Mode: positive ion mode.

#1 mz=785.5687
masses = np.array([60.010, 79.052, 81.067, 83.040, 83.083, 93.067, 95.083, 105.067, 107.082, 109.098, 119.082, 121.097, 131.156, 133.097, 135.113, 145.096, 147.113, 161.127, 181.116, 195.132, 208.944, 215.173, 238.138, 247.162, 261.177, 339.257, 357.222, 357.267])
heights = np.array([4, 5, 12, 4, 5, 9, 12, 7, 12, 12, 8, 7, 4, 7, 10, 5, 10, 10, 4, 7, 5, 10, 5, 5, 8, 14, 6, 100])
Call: By mass alone: 147.113 C6H15N2O2+, 135.113 C5H15N2O2+, 133.097 C5H13N2O2+, 121.097 C4H13N2O2+, 119.082 C4H11N2O2+. No formula scored well. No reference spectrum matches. Eluted at 422 s.

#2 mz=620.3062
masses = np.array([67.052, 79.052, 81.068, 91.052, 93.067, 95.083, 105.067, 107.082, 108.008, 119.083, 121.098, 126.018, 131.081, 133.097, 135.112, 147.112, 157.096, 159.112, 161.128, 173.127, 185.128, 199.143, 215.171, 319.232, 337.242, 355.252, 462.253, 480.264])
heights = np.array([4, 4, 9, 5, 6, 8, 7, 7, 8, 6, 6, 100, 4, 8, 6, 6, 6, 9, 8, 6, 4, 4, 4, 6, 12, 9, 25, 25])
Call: By mass alone: 147.112 C6H15N2O2+, 133.097 C5H13N2O2+, 126.018 C5H4NO3+, 121.098 C4H13N2O2+. No formula scored well. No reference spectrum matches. Eluted at 417 s.

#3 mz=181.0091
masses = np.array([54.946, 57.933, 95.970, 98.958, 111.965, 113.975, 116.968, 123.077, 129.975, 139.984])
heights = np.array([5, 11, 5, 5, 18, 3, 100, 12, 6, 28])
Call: Likely inorganic or metal-containing ion. Eluted at 424 s.

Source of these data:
Source: Mus musculus
MS platform: Q Exactive
Study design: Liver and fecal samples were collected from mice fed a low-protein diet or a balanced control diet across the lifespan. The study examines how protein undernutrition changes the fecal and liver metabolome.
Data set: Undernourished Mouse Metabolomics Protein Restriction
